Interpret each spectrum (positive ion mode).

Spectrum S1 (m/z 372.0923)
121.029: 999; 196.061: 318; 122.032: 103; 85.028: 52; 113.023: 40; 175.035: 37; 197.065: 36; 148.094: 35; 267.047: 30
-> Ion C15H18NO10+, likely [M+H]+ of C15H17NO10; structure open. This ion alone may not settle the call. Estimated probability 0.79. Elutes at 1.9 min.
Fragment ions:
196.061 C9H10NO4+
121.029 C7H5O2+
113.023 C5H5O3+
85.028 C4H5O2+

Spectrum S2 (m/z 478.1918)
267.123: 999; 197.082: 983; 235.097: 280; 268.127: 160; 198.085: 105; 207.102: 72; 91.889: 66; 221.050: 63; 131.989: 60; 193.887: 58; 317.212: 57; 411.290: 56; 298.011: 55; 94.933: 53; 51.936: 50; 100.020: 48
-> Ion C20H32NO12+, likely [M+NH4]+ of C20H28O12; structure open. A better scan would help confirm this. Estimated probability 0.88. Elutes at 2.8 min.
Fragment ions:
267.123 C14H19O5+
235.097 C13H15O4+
207.102 C12H15O3+
197.082 C10H13O4+

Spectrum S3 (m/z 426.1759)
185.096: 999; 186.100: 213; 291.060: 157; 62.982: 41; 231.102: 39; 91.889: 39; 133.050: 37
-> Best ion formula, uncertain: C20H28NO9+. Estimated probability 0.76. Elutes at 3.6 min.
Fragment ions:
185.096 C13H13O+

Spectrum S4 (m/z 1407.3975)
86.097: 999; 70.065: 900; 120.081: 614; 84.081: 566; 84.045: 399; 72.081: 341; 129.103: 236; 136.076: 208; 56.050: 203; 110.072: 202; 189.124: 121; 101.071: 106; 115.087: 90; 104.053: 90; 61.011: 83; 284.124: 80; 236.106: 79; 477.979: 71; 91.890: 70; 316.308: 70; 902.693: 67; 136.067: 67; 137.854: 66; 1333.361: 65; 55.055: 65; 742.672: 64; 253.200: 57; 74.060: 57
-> By mass alone: 136.076 C8H10NO+, 129.103 C6H13N2O+, 120.081 C8H10N+, 115.087 C5H11N2O+, 110.072 C5H8N3+, 101.071 C4H9N2O+, 86.097 C5H12N+, 84.081 C5H10N+, 84.045 C4H6NO+, 74.060 C3H8NO+, 72.081 C4H10N+, 70.065 C4H8N+. Possible markers: 136.076 (tyrosine immonium), 120.081 (phenylalanine immonium), 110.072 (histidine immonium). Elutes at 3.8 min.

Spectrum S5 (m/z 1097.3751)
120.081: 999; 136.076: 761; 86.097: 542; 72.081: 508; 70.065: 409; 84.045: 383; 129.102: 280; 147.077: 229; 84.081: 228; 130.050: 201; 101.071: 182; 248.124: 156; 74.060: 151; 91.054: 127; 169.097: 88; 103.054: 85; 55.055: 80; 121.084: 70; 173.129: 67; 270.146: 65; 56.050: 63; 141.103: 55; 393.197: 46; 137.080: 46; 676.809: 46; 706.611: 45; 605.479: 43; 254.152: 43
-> By mass alone: 173.129 C8H17N2O2+, 169.097 C8H13N2O2+, 147.077 C5H11N2O3+, 141.103 C7H13N2O+, 136.076 C8H10NO+, 130.050 C5H8NO3+, 129.102 C6H13N2O+, 120.081 C8H10N+, 103.054 C8H7+, 101.071 C4H9N2O+, 91.054 C7H7+, 86.097 C5H12N+, 84.081 C5H10N+, 84.045 C4H6NO+, 74.060 C3H8NO+, 72.081 C4H10N+, 70.065 C4H8N+, 56.050 C3H6N+, 55.055 C4H7+. Possible markers: 136.076 (tyrosine immonium), 120.081 (phenylalanine immonium), 86.097 (leucine or isoleucine immonium). Elutes at 4.6 min.

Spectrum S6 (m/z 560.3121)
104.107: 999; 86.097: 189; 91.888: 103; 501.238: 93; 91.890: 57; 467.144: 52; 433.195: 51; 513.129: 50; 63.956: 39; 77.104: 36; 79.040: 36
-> Tentatively the lipid LPC 18:1 (C26H52NO7P, [M+K]+). This ion alone may not settle the call. Estimated probability 0.64. Elutes at 5.4 min.
Fragment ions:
501.238 C23H43KO7P+
104.107 C5H14NO+
86.097 C5H12N+

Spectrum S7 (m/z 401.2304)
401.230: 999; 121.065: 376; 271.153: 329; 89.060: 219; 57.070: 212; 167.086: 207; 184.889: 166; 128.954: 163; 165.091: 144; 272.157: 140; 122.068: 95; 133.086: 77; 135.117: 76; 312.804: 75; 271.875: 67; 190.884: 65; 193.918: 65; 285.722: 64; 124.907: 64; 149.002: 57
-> Best ion formula, uncertain: C22H34NaO5+. Elutes at 5.5 min.

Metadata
Sample origin: Homo sapiens
MS platform: Q Exactive
Study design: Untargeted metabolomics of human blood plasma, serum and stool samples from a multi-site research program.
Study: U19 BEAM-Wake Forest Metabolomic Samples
Tags: Serum, Plasma, Fecal
Accession: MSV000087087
